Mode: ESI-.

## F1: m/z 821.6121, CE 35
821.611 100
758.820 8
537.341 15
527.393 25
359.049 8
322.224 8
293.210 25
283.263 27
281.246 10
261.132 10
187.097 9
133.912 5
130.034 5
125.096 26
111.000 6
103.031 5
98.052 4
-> Best ion formula, uncertain: C48H85O10-. This ion alone may not settle the call. (p = 0.69). RT = 330 s

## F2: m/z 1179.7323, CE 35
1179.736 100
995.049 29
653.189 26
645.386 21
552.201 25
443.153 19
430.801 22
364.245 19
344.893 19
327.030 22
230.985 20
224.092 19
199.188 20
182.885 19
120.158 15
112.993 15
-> Best ion formula, uncertain: C59H107N2O21-. This scan alone may not settle the call. Much of the strong signal is not assigned to this ion. RT = 325 s

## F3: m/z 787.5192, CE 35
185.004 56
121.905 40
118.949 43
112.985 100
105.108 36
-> Best ion formula, uncertain: C39H77N2NaO10P-. This ion alone may not settle the call. RT = 324 s

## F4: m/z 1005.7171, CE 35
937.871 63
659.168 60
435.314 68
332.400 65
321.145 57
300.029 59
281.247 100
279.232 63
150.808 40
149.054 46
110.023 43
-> Fragments: 281.247 C18H33O2-, 279.232 C18H31O2-. Best ion formula, uncertain: C58H102O11P-. (p = 0.53). RT = 333 s.
Possible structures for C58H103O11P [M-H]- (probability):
CCCC=CCC=CCCCCCCCC(=O)OC(CO)COP(=O)(O)OCC(COC(=O)CCCCCCCC=CCCCCCCCC)OC(=O)CCCCCCCC=CCC=CCCCCC (0.12)
CCCC=CCC=CCCCCCCCC(=O)OCC(COP(=O)(O)OCC(CO)OC(=O)CCCCCCCC=CCCCCCCCC)OC(=O)CCCCCCCC=CCC=CCCCCC (0.05)
something else (0.83)

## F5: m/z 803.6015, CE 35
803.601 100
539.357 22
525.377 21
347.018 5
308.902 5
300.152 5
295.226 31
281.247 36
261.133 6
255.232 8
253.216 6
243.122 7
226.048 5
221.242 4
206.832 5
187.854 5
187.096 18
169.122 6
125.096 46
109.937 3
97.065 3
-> Assigned ions: 539.357 C30H51O8-, 525.377 C30H53O7-, 295.226 C18H31O3-, 281.247 C18H33O2-, 187.096 C9H15O4-, 125.096 C8H13O-. Best ion formula, uncertain: C48H83O9-. RT = 335 s

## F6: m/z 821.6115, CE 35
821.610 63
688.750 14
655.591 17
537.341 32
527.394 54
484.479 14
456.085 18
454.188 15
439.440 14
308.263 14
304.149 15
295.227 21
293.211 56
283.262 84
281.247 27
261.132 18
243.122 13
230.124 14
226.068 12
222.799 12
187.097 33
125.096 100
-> Best ion formula, uncertain: C48H85O10-. This scan alone may not settle the call. (p = 0.89). RT = 326 s

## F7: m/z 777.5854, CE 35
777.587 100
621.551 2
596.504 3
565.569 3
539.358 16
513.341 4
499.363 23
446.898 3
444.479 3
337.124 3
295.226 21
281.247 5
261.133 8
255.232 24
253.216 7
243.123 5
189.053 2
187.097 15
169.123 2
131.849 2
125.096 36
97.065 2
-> Fragment formulas: 539.358 C30H51O8-, 499.363 C28H51O7-, 295.226 C18H31O3-, 255.232 C16H31O2-, 187.097 C9H15O4-, 125.096 C8H13O-. Best ion formula, uncertain: C46H81O9-. RT = 326 s

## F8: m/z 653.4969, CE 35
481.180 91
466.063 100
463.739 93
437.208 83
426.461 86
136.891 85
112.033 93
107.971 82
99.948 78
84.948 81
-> Best ion formula, uncertain: C38H69O8-. This scan alone may not settle the call. Much of the strong signal is not assigned to this ion. RT = 329 s

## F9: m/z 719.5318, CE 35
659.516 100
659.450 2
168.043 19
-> Best ion formula, uncertain: C38H76N2O8P-. RT = 324 s

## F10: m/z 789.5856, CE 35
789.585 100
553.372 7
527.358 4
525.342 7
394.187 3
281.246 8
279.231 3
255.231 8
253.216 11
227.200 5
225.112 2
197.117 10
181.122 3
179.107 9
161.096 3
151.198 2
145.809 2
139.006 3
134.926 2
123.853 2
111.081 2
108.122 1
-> Assigned ions: 253.216 C16H29O2-, 197.117 C11H17O3-. Best ion formula, uncertain: C47H81O9-. RT = 333 s

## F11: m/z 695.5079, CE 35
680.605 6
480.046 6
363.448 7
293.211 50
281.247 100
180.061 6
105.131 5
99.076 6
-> Formula candidates: C40H71O9- (score 0.62, explains 54%). The first would be C40H72O9 as [M-H]-. Assuming C40H71O9-: assigned ions: 293.211 C18H29O3-, 281.247 C18H33O2-. RT = 326 s

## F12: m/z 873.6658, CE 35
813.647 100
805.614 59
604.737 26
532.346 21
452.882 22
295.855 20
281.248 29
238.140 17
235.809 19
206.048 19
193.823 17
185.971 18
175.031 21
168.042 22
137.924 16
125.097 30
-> Neutral losses: C2H4O2 to 813.647. Probably SM 42:2;O3, C47H93N2O7P, as [M+HCOO]-. This scan alone may not settle the call. (p = 0.77) The spectrum may be mixed. RT = 325 s

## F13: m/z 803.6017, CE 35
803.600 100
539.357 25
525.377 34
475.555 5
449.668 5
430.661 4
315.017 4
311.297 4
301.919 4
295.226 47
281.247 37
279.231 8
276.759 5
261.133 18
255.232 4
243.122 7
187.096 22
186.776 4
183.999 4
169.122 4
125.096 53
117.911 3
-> Main product ions: 295.226 C18H31O3-, 281.247 C18H33O2-, 125.096 C8H13O-. Best ion formula, uncertain: C48H83O9-. RT = 331 s

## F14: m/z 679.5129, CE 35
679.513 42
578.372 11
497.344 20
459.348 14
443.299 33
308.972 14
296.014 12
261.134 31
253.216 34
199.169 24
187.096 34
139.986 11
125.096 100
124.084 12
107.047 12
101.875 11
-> Assigned ions: 187.096 C9H15O4-, 125.096 C8H13O-. Best ion formula, uncertain: C40H71O8-. RT = 328 s

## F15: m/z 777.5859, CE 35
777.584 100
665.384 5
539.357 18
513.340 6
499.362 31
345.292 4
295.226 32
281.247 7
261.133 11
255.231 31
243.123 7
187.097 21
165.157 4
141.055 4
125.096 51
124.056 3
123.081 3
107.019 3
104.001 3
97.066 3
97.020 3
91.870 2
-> Assigned ions: 499.362 C28H51O7-, 295.226 C18H31O3-, 255.231 C16H31O2-, 125.096 C8H13O-. Best ion formula, uncertain: C46H81O9-. RT = 332 s

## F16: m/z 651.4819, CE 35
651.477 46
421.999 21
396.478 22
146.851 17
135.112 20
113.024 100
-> Best ion formula, uncertain: C38H67O8-. This scan alone may not settle the call. (p = 0.75). RT = 330 s

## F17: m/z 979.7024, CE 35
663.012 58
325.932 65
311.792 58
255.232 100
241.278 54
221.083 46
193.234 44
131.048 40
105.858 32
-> Main product ions: 255.232 C16H31O2-, 221.083 C12H13O4-. Best ion formula, uncertain: C63H95O8-. RT = 335 s

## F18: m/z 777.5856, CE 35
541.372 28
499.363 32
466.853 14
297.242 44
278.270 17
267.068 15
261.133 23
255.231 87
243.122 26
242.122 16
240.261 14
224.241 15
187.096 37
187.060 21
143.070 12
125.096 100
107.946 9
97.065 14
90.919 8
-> Fragment formulas: 297.242 C18H33O3-, 255.231 C16H31O2-, 125.096 C8H13O-. Best ion formula, uncertain: C46H81O9-. RT = 329 s

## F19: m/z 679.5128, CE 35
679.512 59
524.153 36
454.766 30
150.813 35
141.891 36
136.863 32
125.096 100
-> Best ion formula, uncertain: C40H71O8-. This scan alone may not settle the call. Much of the strong signal is not assigned to this ion. RT = 325 s

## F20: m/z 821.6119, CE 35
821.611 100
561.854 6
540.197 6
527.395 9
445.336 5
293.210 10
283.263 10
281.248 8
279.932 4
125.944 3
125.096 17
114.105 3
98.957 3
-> Best ion formula, uncertain: C48H85O10-. This ion alone may not settle the call. (p = 0.56). RT = 334 s

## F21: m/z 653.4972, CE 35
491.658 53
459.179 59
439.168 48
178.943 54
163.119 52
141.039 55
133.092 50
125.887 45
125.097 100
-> Best ion formula, uncertain: C38H69O8-. This scan alone may not settle the call. Much of the strong signal is not assigned to this ion. RT = 326 s

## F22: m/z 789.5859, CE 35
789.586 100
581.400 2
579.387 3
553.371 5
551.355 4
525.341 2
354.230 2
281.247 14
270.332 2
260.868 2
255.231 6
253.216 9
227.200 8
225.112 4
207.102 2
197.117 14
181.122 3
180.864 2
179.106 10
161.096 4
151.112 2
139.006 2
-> Main product ions: 281.247 C18H33O2-, 253.216 C16H29O2-, 197.117 C11H17O3-, 179.106 C11H15O2-. Best ion formula, uncertain: C47H81O9-. RT = 330 s

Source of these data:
Source: Homo sapiens
Instrument: Obitrap ID-X Tribrid
Study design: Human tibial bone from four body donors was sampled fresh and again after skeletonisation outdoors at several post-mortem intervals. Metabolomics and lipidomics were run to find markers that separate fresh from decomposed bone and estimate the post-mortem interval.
Sample: time: 872 days post-mortem; clinical group: deceased body donor; decomposition stage: Skeletonised; method: HILIC, negative ESI, metabolomics; material: tibial bone
Project: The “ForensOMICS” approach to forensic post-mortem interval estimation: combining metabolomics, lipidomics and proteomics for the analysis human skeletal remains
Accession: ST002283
